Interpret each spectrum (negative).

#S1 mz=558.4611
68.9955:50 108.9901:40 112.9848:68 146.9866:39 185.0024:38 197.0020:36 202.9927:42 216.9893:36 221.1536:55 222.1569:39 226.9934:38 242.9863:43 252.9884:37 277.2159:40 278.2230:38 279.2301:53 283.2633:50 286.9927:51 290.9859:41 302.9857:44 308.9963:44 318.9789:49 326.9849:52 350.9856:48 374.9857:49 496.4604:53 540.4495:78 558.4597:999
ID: Composition C36H61O4-; not identified further. What was isolated is the M+1 isotope of that ion. The spectrum may be mixed. tR 12.8 min. CE 35.

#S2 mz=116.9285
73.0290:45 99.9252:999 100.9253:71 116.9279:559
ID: Reads as inorganic or metal-containing ion. A better scan would help confirm this. Estimated probability 0.78. tR 12.8 min. CE 35.

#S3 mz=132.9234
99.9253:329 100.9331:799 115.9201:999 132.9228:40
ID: Reads as inorganic or metal-containing ion. Estimated probability 0.80. tR 12.9 min. CE 35.

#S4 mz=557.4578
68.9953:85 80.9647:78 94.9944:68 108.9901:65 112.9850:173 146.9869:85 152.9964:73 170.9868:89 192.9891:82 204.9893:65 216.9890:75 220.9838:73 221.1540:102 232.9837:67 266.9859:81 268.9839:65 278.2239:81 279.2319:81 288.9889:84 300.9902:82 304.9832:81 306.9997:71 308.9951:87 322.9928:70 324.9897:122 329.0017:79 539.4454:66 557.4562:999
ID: Composition C36H61O4-; not identified further. A better scan would help confirm this. The spectrum may be mixed. tR 12.9 min. CE 35.

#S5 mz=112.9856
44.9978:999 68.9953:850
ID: Composition C2F3O2-; not identified further. Much of the strong signal is not assigned to this ion. tR 12.9 min. CE 35.

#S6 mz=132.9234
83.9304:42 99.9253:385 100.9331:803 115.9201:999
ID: Reads as inorganic or metal-containing ion. Estimated probability 0.80. tR 12.8 min. CE 35.

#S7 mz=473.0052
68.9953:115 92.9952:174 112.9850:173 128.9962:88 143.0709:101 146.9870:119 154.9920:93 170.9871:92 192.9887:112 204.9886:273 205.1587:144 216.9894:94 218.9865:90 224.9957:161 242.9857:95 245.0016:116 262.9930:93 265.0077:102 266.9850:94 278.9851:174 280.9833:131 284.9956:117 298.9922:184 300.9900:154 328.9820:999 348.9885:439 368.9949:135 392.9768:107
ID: No annotation. tR 12.8 min. CE 35.

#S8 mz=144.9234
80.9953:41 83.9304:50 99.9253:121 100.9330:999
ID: Reads as inorganic or metal-containing ion. Estimated probability 0.80. tR 12.9 min. CE 35.

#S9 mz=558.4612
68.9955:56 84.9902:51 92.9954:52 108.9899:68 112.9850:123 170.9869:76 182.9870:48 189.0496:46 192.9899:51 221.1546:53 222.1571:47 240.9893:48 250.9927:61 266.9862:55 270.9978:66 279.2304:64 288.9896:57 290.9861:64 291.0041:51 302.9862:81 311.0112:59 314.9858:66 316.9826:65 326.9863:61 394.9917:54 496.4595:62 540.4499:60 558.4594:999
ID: Composition C36H61O4-; not identified further. What was isolated is the M+1 isotope of that ion. The spectrum may be mixed. tR 12.9 min. CE 35.

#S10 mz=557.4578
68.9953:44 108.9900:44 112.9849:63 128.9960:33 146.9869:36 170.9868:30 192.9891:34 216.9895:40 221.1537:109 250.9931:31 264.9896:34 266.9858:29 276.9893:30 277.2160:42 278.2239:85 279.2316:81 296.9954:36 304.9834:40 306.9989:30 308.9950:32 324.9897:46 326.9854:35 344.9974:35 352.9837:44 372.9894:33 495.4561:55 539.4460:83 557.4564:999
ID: Composition C36H61O4-; not identified further. tR 12.8 min. CE 35.

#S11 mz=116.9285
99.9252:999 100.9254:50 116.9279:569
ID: Reads as inorganic or metal-containing ion. A better scan would help confirm this. Estimated probability 0.78. tR 12.9 min. CE 35.

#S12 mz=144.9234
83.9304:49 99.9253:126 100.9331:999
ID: Reads as inorganic or metal-containing ion. Estimated probability 0.80. tR 12.8 min. CE 35.

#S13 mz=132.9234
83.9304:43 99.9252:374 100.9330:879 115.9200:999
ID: Reads as inorganic or metal-containing ion. Estimated probability 0.80. tR 12.7 min. CE 35.

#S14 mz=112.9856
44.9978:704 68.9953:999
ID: [M-H]- of C2HF3O2, probably Trifluoroacetic acid, O=C(O)C(F)(F)F. Likely class: Carboxylic acids and derivatives. Estimated probability 0.81. tR 12.8 min. CE 35.
Possible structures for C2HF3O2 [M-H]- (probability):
  Trifluoroacetic acid, O=C(O)C(F)(F)F, p=0.81
  none of these, p=0.19
Peaks:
  68.9953 CF3- (CO2 lost)

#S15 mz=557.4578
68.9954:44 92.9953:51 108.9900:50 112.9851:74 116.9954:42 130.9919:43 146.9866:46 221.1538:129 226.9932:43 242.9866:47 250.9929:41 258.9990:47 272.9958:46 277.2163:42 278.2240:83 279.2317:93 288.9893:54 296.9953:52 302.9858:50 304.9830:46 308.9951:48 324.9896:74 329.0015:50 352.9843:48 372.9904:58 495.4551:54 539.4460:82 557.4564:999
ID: Composition C36H61O4-; not identified further. tR 12.9 min. CE 35.

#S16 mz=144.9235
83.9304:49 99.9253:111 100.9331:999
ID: Reads as inorganic or metal-containing ion. Estimated probability 0.80. tR 12.9 min. CE 35.

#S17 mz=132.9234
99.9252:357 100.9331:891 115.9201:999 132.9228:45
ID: Reads as inorganic or metal-containing ion. Estimated probability 0.80. tR 12.9 min. CE 35.

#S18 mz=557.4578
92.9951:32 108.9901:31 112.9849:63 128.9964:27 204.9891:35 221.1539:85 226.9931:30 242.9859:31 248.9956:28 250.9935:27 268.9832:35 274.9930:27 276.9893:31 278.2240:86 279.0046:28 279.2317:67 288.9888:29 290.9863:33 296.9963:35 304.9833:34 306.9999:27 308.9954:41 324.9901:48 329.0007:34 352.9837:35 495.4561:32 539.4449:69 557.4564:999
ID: Composition C36H61O4-; not identified further. tR 12.8 min. CE 35.

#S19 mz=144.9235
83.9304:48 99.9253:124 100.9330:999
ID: Reads as inorganic or metal-containing ion. Estimated probability 0.80. tR 12.8 min. CE 35.

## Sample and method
Species: Homo sapiens
Mass spectrometer: Thermo Orbitrap Fusion Lumos Tribrid
Study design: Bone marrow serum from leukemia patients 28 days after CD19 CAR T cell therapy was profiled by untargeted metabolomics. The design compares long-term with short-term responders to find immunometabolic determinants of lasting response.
Sample metadata: material: bone marrow serum; clinical group: leukemia, short-term responder to CD19 CAR T therapy; treatment: CD19 CAR T cell therapy; time: day 28 after CAR T infusion; method: reversed-phase negative
Project: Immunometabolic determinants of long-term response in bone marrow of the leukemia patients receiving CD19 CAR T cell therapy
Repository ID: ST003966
